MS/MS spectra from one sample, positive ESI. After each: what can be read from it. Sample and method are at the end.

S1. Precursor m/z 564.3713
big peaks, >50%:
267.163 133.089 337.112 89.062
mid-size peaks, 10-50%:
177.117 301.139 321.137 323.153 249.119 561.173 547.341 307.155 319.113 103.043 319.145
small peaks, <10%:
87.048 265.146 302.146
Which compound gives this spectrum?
Mass differences fit NH3 to 547.341. By mass alone: 89.062 C4H9O2+. Retention 3.4 min.

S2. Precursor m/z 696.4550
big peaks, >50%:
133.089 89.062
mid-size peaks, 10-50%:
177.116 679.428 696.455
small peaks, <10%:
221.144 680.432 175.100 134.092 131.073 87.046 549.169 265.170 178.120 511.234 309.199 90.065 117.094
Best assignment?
Mass differences fit NH3 to 679.428. By mass alone: 87.046 C4H7O2+. Retention 3.5 min.

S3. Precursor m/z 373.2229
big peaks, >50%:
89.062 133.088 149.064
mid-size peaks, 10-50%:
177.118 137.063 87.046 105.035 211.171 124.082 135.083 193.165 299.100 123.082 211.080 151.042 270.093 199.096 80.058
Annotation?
Ion formula C19H33O7+; adduct and structure open. A better scan would help confirm this. Much of the strong signal is not assigned to this ion. Retention 3.6 min.

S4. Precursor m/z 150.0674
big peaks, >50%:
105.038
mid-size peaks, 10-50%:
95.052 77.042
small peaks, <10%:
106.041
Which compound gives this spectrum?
Ion C7H8N3O+, likely [M+H]+ of C7H7N3O; structure open. Much of the strong signal is not assigned to this ion. Retention 3.7 min.

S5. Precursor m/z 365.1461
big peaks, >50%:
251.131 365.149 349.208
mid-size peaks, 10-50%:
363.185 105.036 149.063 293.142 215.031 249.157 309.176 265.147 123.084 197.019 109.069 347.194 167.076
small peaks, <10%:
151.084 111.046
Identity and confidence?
By mass alone: 111.046 C6H7O2+. Retention 3.8 min.

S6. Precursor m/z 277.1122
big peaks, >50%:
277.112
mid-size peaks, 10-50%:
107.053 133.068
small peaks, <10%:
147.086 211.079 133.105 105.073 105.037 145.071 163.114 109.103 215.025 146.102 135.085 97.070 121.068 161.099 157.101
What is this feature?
Mass differences fit C5H8O4 to 145.071. By mass alone: 109.103 C8H13+. Formula candidates: C13H17N4OS+ (score 0.21, explains 67%). Retention 3.9 min.

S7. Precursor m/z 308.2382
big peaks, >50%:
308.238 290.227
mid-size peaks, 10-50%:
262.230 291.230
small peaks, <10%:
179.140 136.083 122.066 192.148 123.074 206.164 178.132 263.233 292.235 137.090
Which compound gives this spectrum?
Mass differences fit H2O to 290.227, CH2O2 to 262.230. Retention 4.2 min.

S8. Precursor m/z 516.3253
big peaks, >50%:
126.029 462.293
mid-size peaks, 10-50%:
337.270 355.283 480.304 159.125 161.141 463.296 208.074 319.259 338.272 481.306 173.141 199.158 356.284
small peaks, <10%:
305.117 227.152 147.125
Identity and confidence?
Mass differences fit 2 H2O to 480.304, 3 H2O to 462.293. By mass alone: 161.141 C6H17N4O+, 147.125 C5H15N4O+. Retention 4.3 min.

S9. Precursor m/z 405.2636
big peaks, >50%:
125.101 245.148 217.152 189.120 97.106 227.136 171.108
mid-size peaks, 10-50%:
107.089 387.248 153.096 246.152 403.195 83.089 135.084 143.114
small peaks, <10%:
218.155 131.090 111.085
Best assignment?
Tentative composition C24H37O5+. A better scan would help confirm this. Much of the strong signal is not assigned to this ion. Retention 4.7 min.

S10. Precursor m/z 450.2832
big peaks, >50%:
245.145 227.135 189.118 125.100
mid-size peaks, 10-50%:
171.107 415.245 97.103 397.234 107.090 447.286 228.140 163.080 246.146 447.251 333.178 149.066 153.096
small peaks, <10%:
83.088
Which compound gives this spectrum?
Mass differences fit H2O + NH3 to 415.245. By mass alone: 97.103 C7H13+. Retention 4.8 min.

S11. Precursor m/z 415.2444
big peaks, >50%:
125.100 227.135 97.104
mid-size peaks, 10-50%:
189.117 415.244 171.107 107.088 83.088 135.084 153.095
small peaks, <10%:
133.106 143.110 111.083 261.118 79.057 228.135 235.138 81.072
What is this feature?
Tentative composition C23H36NaO5+. Another ion of the same compound would help confirm this. Much of the strong signal is not assigned to this ion. Retention 4.9 min.

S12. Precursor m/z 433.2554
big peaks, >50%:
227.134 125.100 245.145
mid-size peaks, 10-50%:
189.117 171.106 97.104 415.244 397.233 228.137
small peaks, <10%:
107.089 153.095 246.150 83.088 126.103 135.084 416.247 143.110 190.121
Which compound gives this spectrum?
Mass differences fit H2O to 415.244, 2 H2O to 397.233. Retention 4.9 min.

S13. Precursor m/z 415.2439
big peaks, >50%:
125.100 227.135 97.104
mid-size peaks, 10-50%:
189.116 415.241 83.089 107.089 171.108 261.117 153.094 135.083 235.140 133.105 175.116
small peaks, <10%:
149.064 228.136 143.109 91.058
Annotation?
Tentative composition C23H36NaO5+. Another ion of the same compound would help confirm this. Much of the strong signal is not assigned to this ion. Retention 4.9 min.

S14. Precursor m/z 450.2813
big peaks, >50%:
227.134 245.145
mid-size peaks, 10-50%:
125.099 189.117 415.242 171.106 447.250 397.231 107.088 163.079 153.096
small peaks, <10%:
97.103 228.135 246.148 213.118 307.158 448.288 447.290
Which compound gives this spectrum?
Mass differences fit H2O + NH3 to 415.242. By mass alone: 97.103 C7H13+. Retention 4.9 min.

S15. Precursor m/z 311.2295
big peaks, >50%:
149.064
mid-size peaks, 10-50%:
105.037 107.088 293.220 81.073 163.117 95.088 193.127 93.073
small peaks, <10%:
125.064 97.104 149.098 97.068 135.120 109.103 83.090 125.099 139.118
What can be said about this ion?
Mass differences fit H2O to 293.220. By mass alone: 109.103 C8H13+. Retention 4.9 min.

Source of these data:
Source: Homo sapiens
Acquired on: maXis
Preparation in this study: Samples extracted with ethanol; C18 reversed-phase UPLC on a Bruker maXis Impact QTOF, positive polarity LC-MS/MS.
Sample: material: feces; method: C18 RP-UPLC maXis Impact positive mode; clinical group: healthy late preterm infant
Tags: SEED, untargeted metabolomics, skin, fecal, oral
